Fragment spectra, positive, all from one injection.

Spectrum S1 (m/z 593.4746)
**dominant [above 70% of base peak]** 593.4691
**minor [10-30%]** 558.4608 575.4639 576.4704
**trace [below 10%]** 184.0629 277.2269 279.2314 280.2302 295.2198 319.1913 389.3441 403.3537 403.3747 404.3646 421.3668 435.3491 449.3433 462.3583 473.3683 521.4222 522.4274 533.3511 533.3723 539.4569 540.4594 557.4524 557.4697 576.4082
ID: Mass differences fit H2O to 575.4639, 2 H2O to 557.4524. Observed at 2.4 min.

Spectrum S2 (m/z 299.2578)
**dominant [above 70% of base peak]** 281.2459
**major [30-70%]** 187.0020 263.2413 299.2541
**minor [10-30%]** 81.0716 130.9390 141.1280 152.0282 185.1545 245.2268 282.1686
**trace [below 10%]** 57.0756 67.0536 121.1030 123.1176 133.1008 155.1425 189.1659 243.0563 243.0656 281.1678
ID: The ion is C18H35O3+. Observed at 1.1 min.

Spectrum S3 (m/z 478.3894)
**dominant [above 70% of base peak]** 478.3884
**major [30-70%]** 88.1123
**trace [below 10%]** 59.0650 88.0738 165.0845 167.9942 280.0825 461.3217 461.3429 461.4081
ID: The ion is C29H52NO4+. This scan alone may not settle the call. Observed at 2.9 min.
Assigned peaks: 88.1123 C5H14N+; 478.3884 C29H52NO4+ (precursor)

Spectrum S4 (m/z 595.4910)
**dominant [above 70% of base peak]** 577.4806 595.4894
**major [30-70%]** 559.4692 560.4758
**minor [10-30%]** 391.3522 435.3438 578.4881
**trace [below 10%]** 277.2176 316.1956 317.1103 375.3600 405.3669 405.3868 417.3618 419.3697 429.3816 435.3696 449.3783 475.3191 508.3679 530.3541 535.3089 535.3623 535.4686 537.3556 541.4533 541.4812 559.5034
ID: Best ion formula, uncertain: C36H67O6+. Another ion of the same compound would help confirm this. Observed at 2.2 min.
Assigned peaks: 277.2176 C18H29O2+; 577.4806 C36H65O5+; 578.4881 C36H66O5+•; 595.4894 C36H67O6+ (precursor)

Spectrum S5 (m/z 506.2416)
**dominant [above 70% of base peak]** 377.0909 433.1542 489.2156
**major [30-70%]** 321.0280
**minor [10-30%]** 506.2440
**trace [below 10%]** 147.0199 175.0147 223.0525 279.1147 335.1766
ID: C23H42NO7P2+; most likely C23H38O7P2 as [M+NH4]+. No structure assigned. Observed at 2.1 min.
Assigned peaks: 147.0199 C5H8O3P+; 321.0280 C11H15O7P2+; 335.1766 C19H28O3P+; 377.0909 C15H23O7P2+; 433.1542 C19H31O7P2+; 489.2156 C23H39O7P2+; 506.2440 C23H42NO7P2+ (precursor)
Structure candidates for C23H38O7P2 [M+NH4]+, most likely first: CC(C)(C)c1cc(C(C)(C)C)c(OP2OCC3(CO2)COP(=O)(O)OC3)c(C(C)(C)C)c1 (in silico) (0.18); not listed (0.82)

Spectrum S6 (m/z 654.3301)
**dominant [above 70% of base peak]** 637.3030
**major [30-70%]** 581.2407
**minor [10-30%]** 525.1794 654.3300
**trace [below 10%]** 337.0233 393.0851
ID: [M+NH4]+ of C33H50O8P2; best candidate, uncertain: CC(C)(C)c1ccc(OP2(=O)OCC3(CO2)COP(=O)(Oc2ccc(C(C)(C)C)cc2C(C)(C)C)OC3)c(C(C)(C)C)c1. Observed at 2.8 min.
Assigned peaks: 525.1794 C25H35O8P2+; 581.2407 C29H43O8P2+; 637.3030 C33H51O8P2+; 654.3300 C33H54NO8P2+ (precursor)
Structure candidates for C33H50O8P2 [M+NH4]+, most likely first: CC(C)(C)c1ccc(OP2(=O)OCC3(CO2)COP(=O)(Oc2ccc(C(C)(C)C)cc2C(C)(C)C)OC3)c(C(C)(C)C)c1 (0.63); not listed (0.37)

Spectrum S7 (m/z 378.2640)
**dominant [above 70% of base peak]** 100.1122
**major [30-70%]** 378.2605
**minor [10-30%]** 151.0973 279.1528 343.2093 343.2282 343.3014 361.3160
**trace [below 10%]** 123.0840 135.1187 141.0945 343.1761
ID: Tentative formulas, best first: C22H36NO4+ 0.72. If C22H36NO4+: main product ions: 343.2282 C22H31O3+, 151.0973 C6H15O4+, 100.1122 C6H14N+. Mass differences fit H2O + NH3 to 343.2282. Observed at 3.2 min.

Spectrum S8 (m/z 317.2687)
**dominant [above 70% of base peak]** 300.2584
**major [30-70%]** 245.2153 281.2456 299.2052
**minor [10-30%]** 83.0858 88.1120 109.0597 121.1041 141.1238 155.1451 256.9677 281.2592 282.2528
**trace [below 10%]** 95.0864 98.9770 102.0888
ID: The ion is C18H37O4+. This scan alone may not settle the call. Observed at 3.1 min.

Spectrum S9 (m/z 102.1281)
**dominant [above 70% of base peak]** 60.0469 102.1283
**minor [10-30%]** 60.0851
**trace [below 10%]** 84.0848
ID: Best ion formula, uncertain: C6H16N+. Observed at 2.9 min.

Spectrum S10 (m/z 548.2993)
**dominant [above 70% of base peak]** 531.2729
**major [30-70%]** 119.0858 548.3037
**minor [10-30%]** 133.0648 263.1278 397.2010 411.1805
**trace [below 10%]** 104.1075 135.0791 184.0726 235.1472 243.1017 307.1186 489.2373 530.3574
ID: C33H42NO6+; most likely C33H38O6 as [M+NH4]+. No structure assigned. Observed at 2.1 min.
Assigned peaks: 119.0858 C9H11+; 133.0648 C9H9O+; 235.1472 C18H19+; 263.1278 C15H19O4+; 307.1186 C16H19O6+; 397.2010 C24H29O5+; 411.1805 C24H27O6+; 531.2729 C33H39O6+; 548.3037 C33H42NO6+ (precursor)

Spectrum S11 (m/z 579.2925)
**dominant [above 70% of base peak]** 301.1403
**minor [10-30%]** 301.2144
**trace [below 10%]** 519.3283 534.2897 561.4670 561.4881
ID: Best ion formula, uncertain: C32H44NaO8+. Observed at 2.2 min.
Assigned peaks: 301.1403 C16H22NaO4+; 301.2144 C18H30NaO2+

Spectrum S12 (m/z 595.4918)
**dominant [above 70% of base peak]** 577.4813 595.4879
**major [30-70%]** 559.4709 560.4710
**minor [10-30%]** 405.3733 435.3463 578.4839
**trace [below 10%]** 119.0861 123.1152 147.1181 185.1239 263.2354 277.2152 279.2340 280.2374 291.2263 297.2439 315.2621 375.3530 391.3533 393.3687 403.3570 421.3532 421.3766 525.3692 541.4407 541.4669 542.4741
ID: Mass differences fit H2O to 577.4813, 2 H2O to 559.4709. Observed at 2.5 min.

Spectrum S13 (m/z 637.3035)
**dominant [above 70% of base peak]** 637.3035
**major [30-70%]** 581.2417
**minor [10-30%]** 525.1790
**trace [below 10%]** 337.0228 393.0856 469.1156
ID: Best ion formula, uncertain: C33H51O8P2+. Another ion of the same compound would help confirm this. Observed at 2.8 min.
Assigned peaks: 337.0228 C11H15O8P2+; 393.0856 C15H23O8P2+; 469.1156 C21H27O8P2+; 525.1790 C25H35O8P2+; 581.2417 C29H43O8P2+; 637.3035 C33H51O8P2+ (precursor)

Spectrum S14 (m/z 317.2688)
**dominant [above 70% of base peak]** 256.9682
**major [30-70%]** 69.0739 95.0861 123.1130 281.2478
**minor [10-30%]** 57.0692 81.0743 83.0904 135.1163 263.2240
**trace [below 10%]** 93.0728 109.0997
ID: C18H37O4+; most likely C18H36O4 as [M+H]+. No structure assigned. Observed at 2.7 min.

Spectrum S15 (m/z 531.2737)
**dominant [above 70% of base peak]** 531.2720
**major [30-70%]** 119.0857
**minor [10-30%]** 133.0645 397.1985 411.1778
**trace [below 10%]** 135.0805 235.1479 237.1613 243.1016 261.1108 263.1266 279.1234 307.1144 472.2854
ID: Best ion formula, uncertain: C33H39O6+. Another ion of the same compound would help confirm this. Observed at 2.2 min.
Assigned peaks: 119.0857 C9H11+; 133.0645 C9H9O+; 235.1479 C18H19+; 243.1016 C15H15O3+; 263.1266 C15H19O4+; 531.2720 C33H39O6+ (precursor)

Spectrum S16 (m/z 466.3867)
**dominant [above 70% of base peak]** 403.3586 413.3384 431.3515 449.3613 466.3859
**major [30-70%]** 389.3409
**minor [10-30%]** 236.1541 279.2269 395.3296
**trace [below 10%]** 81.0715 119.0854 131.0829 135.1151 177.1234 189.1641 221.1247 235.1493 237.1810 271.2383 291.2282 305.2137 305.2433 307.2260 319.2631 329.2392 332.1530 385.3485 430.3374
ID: Mass differences fit NH3 to 449.3613, H2O + NH3 to 431.3515. Observed at 1.8 min.

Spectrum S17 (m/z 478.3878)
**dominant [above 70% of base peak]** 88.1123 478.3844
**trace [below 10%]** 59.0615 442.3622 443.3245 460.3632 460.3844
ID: Tentative formulas, best first: C29H52NO4+ 0.35. Small ions: 88.1123 C5H14N+. Observed at 3.1 min.

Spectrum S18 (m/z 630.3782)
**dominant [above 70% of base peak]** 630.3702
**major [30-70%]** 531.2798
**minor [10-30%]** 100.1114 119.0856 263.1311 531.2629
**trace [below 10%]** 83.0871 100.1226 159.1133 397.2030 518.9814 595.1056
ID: Small ions: 119.0856 C9H11+, 100.1114 C6H14N+. Observed at 3.1 min.

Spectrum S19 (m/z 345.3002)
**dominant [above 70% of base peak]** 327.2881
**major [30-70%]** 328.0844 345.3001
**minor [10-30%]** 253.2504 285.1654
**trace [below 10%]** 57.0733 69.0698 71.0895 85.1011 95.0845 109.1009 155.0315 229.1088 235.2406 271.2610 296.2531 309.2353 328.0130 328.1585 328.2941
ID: C20H41O4+; most likely C20H40O4 as [M+H]+. No structure assigned. Class: Glycerolipids. This scan alone may not settle the call. Observed at 3.1 min.
Assigned peaks: 327.2881 C20H39O3+; 345.3001 C20H41O4+ (precursor)

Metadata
Method: QTOF positive mode
Material: pooled human plasma standard
Run type: standard
Title: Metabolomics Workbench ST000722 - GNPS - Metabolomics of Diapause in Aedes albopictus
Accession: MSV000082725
